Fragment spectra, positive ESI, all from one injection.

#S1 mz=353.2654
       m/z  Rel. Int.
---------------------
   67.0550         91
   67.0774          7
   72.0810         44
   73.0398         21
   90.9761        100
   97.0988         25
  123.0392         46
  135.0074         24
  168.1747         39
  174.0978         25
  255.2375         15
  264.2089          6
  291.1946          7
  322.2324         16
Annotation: Low-mass fragments fit 168.1747 C11H22N+, 73.0398 C2H5N2O+, 72.0810 C4H10N+, 67.0550 C5H7+.

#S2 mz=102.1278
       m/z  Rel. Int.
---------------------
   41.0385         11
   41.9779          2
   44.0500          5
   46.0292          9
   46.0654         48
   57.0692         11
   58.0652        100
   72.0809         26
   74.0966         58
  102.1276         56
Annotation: [M+H]+ of C6H15N, probably Triethylamine, CCN(CC)CC. Class: Organonitrogen compounds.
Ranked candidates for C6H15N [M+H]+: 80% Triethylamine, CCN(CC)CC | 20% something else
Fragment ions: m/z 102.1276 C6H16N+ (precursor) | m/z 74.0966 C4H12N+ loss of C2H4 | m/z 72.0809 C4H10N+ loss of C2H6 | m/z 58.0652 C3H8N+ loss of C3H8 | m/z 57.0692 C4H9+ loss of C2H7N | m/z 46.0654 C2H8N+ loss of C4H8 | m/z 44.0500 C2H6N+ loss of C4H10 | m/z 41.0385 C3H5+ loss of C3H11N

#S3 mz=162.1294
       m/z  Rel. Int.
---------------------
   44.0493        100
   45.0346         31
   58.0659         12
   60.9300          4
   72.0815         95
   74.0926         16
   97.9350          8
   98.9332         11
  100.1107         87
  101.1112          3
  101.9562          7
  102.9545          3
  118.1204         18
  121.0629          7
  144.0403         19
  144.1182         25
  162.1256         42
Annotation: Neutral losses: H2O to 144.1182. Low-mass fragments fit 58.0659 C3H8N+, 44.0493 C2H6N+.

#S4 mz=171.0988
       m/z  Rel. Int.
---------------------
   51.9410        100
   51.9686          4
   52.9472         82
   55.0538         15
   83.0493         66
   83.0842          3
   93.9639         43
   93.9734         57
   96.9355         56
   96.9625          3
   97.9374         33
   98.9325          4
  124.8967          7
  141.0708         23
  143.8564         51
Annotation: Unknown.

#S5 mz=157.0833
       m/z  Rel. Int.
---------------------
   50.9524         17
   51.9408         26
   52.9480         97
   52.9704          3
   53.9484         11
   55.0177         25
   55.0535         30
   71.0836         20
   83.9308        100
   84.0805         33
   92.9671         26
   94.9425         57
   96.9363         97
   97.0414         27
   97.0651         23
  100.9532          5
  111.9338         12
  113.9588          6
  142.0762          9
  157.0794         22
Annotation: Likely inorganic or metal-containing ion.

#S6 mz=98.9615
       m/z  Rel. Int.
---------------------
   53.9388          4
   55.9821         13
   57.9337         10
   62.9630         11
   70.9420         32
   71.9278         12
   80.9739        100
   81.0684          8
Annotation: Likely inorganic or metal-containing ion.

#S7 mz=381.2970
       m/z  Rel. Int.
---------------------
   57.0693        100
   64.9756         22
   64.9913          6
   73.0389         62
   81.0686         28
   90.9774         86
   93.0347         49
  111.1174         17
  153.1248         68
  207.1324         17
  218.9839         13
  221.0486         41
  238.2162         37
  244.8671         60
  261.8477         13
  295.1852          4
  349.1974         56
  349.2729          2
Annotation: Low-mass fragments fit 111.1174 C8H15+, 73.0389 C2H5N2O+, 57.0693 C4H9+.

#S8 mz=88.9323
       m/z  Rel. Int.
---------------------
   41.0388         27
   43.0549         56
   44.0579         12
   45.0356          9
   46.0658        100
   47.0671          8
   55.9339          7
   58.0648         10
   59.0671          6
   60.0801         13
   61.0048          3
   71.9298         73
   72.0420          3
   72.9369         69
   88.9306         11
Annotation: Likely iron adduct ion: FeHO2+.

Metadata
Source: Homo sapiens
Instrument: 6545 Q-TOF LC/MS
Study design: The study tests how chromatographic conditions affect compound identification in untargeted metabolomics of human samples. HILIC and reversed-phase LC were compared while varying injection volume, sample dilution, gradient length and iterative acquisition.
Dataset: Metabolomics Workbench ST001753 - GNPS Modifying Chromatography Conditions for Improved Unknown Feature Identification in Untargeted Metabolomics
